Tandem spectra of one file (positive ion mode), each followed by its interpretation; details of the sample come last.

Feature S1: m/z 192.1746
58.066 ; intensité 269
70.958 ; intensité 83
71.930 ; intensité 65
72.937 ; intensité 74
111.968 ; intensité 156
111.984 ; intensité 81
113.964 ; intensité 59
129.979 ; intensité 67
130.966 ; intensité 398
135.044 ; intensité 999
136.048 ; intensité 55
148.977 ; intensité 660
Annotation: The ion is C13H22N+. A better scan would help confirm this. Much of the strong signal is not assigned to this ion. Retention 9.3 min.

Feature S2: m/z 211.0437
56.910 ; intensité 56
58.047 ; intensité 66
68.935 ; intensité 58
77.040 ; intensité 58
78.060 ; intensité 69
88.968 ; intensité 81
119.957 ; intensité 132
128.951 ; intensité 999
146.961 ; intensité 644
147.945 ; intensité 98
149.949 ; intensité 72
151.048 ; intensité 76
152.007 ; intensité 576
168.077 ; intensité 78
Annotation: Reads as inorganic or metal-containing ion. Estimated probability 0.80. Retention 9.3 min.

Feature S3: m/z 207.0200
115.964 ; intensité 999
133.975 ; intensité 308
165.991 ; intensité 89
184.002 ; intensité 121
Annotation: Reads as inorganic or metal-containing ion. A better scan would help confirm this. Estimated probability 0.78. Retention 9.4 min.

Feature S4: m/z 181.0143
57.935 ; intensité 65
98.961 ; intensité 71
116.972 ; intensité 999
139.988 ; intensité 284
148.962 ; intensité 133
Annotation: Reads as inorganic or metal-containing ion. Estimated probability 0.80. Retention 9.4 min.

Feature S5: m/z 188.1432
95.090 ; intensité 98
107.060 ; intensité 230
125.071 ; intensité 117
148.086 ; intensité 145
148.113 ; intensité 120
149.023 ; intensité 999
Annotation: Best ion formula, uncertain: C13H18N+. A better scan would help confirm this. Much of the strong signal is not assigned to this ion. Retention 9.4 min.

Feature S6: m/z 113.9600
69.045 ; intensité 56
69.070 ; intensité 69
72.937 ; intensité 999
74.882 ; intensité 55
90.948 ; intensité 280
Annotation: Reads as inorganic or metal-containing ion. Estimated probability 0.80. Retention 9.4 min.

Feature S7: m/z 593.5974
55.969 ; intensité 47
76.014 ; intensité 50
111.980 ; intensité 59
118.883 ; intensité 57
146.038 ; intensité 62
309.326 ; intensité 252 <C20H41N2+>
310.310 ; intensité 999 <C20H40NO+>
311.314 ; intensité 82
327.337 ; intensité 145 <C20H43N2O+>
352.085 ; intensité 65
403.488 ; intensité 68
Annotation: C38H77N2O2+; most likely C38H76N2O2 as [M+H]+. No structure assigned. A better scan would help confirm this. Estimated probability 0.73. Retention 9.4 min.
Possible structures for C38H76N2O2 [M+H]+ (probability): CCCCCCCCCCCCCCCCCC(=O)NCCNC(=O)CCCCCCCCCCCCCCCCC: 46%; CC(C)CCCCCCCCCCCCCCC(=O)NCCNC(=O)CCCCCCCCCCCCCCC(C)C: 23%; something else: 31%

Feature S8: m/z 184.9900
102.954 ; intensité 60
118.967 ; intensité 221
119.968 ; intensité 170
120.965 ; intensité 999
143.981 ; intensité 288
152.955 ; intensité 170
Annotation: Reads as inorganic or metal-containing ion. Estimated probability 0.80. Retention 9.5 min.

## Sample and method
MS platform: Q Exactive
Study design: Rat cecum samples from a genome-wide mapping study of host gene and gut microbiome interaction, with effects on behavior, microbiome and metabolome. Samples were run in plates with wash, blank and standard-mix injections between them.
Run type: blank
Method: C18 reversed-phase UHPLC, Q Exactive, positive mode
Dataset: SEED - Rat Cecum
Tags: SEED, CMI, rat, cecum
Accession: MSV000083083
